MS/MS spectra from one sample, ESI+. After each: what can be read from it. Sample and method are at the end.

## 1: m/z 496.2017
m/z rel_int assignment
115.0392 18 C5H7O3+
125.0600 9 C7H9O2+
153.0546 34 C8H9O3+
154.0583 17
167.0687 18
185.0797 100 C9H13O4+
186.0817 12
193.0489 12 C10H9O4+
194.0605 11 C13H8NO+
197.0809 26 C10H13O4+
209.0765 8
251.0860 11
251.1194 30
263.0886 10
268.0685 9
281.1023 9
283.1467 8
450.7007 8
Assignment: Tentatively Kelampayoside A, COc1cc(OC2OC(COC3OCC(O)(CO)C3O)C(O)C(O)C2O)cc(OC)c1OC or a related isomer (C20H30O13, [M+NH4]+). RT 3.1 min.
Structure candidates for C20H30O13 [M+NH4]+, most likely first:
  COc1cc(OC2OC(COC3OC(CO)C(O)C3O)C(O)C(O)C2O)cc(OC)c1OC (4%)
  COc1cc(OC2OC(COC3OCC(O)C(O)C3O)C(O)C(O)C2O)cc(OC)c1OC (4%)
  Kelampayoside A, COc1cc(OC2OC(COC3OCC(O)(CO)C3O)C(O)C(O)C2O)cc(OC)c1OC (3%)
  not listed (89%)

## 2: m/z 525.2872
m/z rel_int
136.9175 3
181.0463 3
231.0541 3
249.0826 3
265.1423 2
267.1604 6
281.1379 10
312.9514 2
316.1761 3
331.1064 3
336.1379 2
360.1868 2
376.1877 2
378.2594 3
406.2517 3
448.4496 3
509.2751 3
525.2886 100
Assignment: Best ion formula, uncertain: C22H46NaO12+. Another ion of the same compound would help confirm this. RT 3.4 min.

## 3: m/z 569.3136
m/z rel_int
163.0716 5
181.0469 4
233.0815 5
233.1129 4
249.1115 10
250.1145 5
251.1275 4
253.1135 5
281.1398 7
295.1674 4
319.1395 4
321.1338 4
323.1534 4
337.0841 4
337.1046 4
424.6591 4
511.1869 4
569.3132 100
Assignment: Best ion formula, uncertain: C24H50NaO13+. Another ion of the same compound would help confirm this. RT 3.5 min.

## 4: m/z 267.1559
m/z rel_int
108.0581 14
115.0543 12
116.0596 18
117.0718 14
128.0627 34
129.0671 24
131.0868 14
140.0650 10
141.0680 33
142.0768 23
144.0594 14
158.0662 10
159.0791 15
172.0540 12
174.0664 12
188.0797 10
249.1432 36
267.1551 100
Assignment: Best ion formula, uncertain: C13H24NaO4+. A better scan would help confirm this. RT 3.6 min.

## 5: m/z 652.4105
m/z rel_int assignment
87.0387 9
89.0582 19
133.0856 100 C6H13O3+ from *CCOCCOCCO
175.0948 16
177.1134 18 C11H15NO+•
221.1508 11
267.0947 10
309.1825 8 C21H25O2+
311.0960 10 C11H19O10+
337.1021 16
338.1021 9
409.1807 13
459.2812 10
495.1628 9
569.0743 10
635.3859 44 C28H59O15+
636.3820 18
652.4091 13 C28H62NO15+ (precursor)
Assignment: Likely HO-PEG14-OH, OCCOCCOCCOCCOCCOCCOCCOCCOCCOCCOCCOCCOCCOCCO (C28H58O15, [M+NH4]+). Class: Organooxygen compounds. RT 3.6 min.
Structure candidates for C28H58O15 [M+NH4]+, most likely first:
  HO-PEG14-OH, OCCOCCOCCOCCOCCOCCOCCOCCOCCOCCOCCOCCOCCOCCO (85%)
  not listed (15%)

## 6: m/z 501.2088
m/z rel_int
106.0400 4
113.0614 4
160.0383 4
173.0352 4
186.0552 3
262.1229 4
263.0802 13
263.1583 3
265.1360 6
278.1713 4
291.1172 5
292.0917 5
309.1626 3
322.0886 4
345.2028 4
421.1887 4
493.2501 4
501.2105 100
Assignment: Best ion formula, uncertain: C25H34NaO9+. A better scan would help confirm this. RT 3.9 min.

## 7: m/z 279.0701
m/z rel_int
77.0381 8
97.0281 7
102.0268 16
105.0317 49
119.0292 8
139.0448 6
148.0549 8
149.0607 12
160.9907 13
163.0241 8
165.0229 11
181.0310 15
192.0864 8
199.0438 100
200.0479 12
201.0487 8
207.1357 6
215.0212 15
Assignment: Fragments with one fitting formula: 97.0281 C5H5O2+, 77.0381 C6H5+. No formula scored well. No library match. RT 4.1 min.

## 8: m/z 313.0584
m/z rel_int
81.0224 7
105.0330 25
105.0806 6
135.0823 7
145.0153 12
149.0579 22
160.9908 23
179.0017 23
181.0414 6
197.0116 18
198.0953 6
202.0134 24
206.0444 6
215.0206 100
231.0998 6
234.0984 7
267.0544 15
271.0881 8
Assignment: Candidate ion formulas, none certain: C11H13N4O5S+, score 0.17. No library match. RT 4.1 min.

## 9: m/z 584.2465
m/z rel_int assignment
106.0285 39 C6H4NO+
107.0484 31 C7H7O+
124.0387 85 C6H6NO2+
125.0453 9
181.0479 9
187.1117 31 C13H15O+
215.0216 9
250.0702 23 C12H12NO5+
268.0791 100
268.1206 10
269.0846 16
285.1441 8
286.0905 56 C12H16NO7+
295.2742 8
351.1787 8 C19H27O6+
371.9950 9
377.1145 8
450.2195 8
Assignment: C31H38NO10+; most likely C31H37NO10 as [M+H]+. No structure assigned. A better scan would help confirm this. RT 4.3 min.
Structure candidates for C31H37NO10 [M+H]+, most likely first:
  O=C(OCC1OC(OC(CCc2ccc(O)cc2)CC(O)CCc2ccc(O)cc2)C(O)C(O)C1O)c1cccnc1 (in silico) (16%)
  not listed (84%)

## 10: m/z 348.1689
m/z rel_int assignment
96.9961 7
119.0540 6
150.0657 7 C7H8N3O+
155.0382 14
156.0413 10
160.9899 6
173.0491 20
174.0513 6
191.0598 64 C13H7N2+
199.0448 26
207.0533 8
209.0693 100 C13H9N2O+
210.0724 13
225.0655 7 C13H9N2O2+
233.0357 8
253.0498 6
303.1173 6
331.2090 7
Assignment: Best ion formula, uncertain: C21H22N3O2+. RT 4.3 min.

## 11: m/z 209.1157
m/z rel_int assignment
77.0355 6
78.0470 11 C6H6+•
95.0742 6
104.9069 9
105.0341 100 C7H5O+
106.0636 7
119.0002 9
133.0610 8
133.1026 5
142.0712 6
146.0216 6
146.9966 8
191.0193 10
198.0304 6
198.9518 10
205.0623 8
209.1138 5
Assignment: C12H17O3+; most likely C12H16O3 as [M+H]+. No structure assigned. Class: Benzene and substituted derivatives. A better scan would help confirm this. RT 4.6 min.
Structure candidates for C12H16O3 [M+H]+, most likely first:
  2-propoxyethyl benzoate, CCCOCCOC(=O)c1ccccc1 (30%)
  2-propan-2-yloxyethyl benzoate, CC(C)OCCOC(=O)c1ccccc1 (8%)
  not listed (62%)

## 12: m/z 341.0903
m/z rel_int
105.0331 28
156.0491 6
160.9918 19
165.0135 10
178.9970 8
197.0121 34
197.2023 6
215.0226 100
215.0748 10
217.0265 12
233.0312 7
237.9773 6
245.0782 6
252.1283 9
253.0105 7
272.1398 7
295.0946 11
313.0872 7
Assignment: Candidate ion formulas, none certain: C13H17N4O5S+, score 0.20. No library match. RT 4.9 min.

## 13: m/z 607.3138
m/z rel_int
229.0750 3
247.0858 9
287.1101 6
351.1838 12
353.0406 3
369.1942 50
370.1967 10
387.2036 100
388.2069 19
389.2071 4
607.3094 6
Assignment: Candidate ion formulas, none certain: C29H53O9P2+, score 0.40. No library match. RT 4.9 min.

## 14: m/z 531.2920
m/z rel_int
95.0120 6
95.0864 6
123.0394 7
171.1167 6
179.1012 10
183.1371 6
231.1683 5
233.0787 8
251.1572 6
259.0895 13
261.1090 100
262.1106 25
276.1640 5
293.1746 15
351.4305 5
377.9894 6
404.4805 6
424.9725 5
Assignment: Fragments with one fitting formula: 171.1167 C13H15+, 95.0120 C5H3O2+. No formula scored well. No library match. RT 5.1 min.

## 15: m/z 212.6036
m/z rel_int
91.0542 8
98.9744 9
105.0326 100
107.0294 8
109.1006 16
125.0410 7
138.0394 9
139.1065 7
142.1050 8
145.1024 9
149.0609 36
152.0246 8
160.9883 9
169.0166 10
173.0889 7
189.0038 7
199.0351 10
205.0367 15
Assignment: No formula scored well. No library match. RT 5.2 min.

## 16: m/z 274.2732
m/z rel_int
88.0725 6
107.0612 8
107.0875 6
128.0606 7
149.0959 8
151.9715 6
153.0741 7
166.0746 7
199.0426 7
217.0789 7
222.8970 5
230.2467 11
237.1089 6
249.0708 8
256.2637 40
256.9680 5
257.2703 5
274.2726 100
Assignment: The ion is C16H36NO2+. RT 5.5 min.

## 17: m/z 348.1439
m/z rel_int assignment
91.0516 7
97.0281 9 C5H5O2+
105.0336 54 C7H5O+
111.0427 8 C6H7O2+
121.0281 91 C7H5O2+
121.0507 9
137.0293 8
139.0339 7
147.1182 8
149.0580 100
150.0605 10
165.0533 82 C9H9O3+
175.0305 10
217.1030 7
223.2089 7
251.0872 7
305.2400 7
329.1835 7
Assignment: Best ion formula, uncertain: C18H22NO6+. Another ion of the same compound would help confirm this. RT 5.6 min.

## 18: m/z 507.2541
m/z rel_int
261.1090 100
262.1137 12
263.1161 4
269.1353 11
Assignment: No formula scored well. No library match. RT 5.7 min.

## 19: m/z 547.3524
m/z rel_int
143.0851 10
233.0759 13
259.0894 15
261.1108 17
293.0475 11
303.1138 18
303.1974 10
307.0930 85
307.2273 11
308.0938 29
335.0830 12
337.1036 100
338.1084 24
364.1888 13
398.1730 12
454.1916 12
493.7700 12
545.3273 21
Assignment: Fragments with one fitting formula: 143.0851 C11H11+. No formula scored well. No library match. RT 5.9 min.

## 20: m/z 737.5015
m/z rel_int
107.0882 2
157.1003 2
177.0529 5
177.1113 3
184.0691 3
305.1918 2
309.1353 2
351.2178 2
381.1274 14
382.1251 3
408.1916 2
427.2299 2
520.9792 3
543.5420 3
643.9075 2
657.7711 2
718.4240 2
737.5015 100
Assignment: Best ion formula, uncertain: C36H74NaO13+. Another ion of the same compound would help confirm this. RT 6.1 min.

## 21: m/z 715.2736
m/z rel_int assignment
137.0587 22 C8H9O2+
139.0775 6
145.0275 16 C9H5O2+
149.0624 6
163.0735 9
177.0531 100 C10H9O3+
178.0568 5
203.1142 5
227.1257 6
247.0540 7
261.1653 5
263.1075 7
389.1860 8
395.1563 5
396.1098 8
453.2471 6
533.2521 5 C32H37O7+
654.2700 7
Assignment: [M+H]+ of C40H42O12; best candidate, uncertain: COc1cc(C=CC(=O)OCC(Cc2ccc(O)c(OC)c2)C(COC(=O)C=Cc2ccc(O)c(OC)c2)Cc2ccc(O)c(OC)c2)ccc1O. Class: Dibenzylbutane lignans. A better scan would help confirm this. RT 6.1 min.
Structure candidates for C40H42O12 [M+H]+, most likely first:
  COc1cc(C=CC(=O)OCC(Cc2ccc(O)c(OC)c2)C(COC(=O)C=Cc2ccc(O)c(OC)c2)Cc2ccc(O)c(OC)c2)ccc1O (68%)
  COc1ccc(C=CC(=O)OCC(Cc2ccc(O)c(OC)c2)C(COC(=O)C=Cc2ccc(O)c(OC)c2)Cc2ccc(O)c(OC)c2)cc1O (4%)
  not listed (28%)

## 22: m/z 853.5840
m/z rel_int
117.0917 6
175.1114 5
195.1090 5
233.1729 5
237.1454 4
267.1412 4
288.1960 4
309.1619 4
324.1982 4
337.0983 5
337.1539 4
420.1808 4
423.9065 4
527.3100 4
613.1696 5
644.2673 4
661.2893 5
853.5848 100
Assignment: Best ion formula, uncertain: C42H86NaO15+. Another ion of the same compound would help confirm this. RT 6.7 min.

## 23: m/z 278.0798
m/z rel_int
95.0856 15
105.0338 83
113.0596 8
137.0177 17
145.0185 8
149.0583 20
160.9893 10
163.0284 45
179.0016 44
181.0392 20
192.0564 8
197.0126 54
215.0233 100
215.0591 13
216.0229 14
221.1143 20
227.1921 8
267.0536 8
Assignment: Fragments with one fitting formula: 113.0596 C6H9O2+, 95.0856 C7H11+. Candidate ion formulas, none certain: C9H16N3O5S+, score 0.09. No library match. RT 6.8 min.

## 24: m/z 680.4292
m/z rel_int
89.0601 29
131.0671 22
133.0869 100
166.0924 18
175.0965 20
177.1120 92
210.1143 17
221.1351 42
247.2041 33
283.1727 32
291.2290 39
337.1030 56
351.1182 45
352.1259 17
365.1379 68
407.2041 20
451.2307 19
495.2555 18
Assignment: Fragments with one fitting formula: 89.0601 C4H9O2+. Possible markers: 89.0601 (polyethylene glycol unit). No formula scored well. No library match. RT 6.8 min.

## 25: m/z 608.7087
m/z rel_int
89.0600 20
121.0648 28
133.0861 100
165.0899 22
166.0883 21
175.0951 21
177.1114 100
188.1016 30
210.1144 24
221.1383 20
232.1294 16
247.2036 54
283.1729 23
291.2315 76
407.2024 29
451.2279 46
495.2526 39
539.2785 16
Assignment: Fragments with one fitting formula: 133.0861 C6H13O3+, 121.0648 C8H9O+, 89.0600 C4H9O2+. Possible markers: 133.0861 (polyethylene glycol unit), 89.0600 (polyethylene glycol unit). No formula scored well. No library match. RT 6.8 min.

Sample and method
Acquired on: maXis
Study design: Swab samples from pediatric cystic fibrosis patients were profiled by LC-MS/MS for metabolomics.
This injection: method: maXis LC-MS/MS; run type: blank
Study: Pediatric CF samples
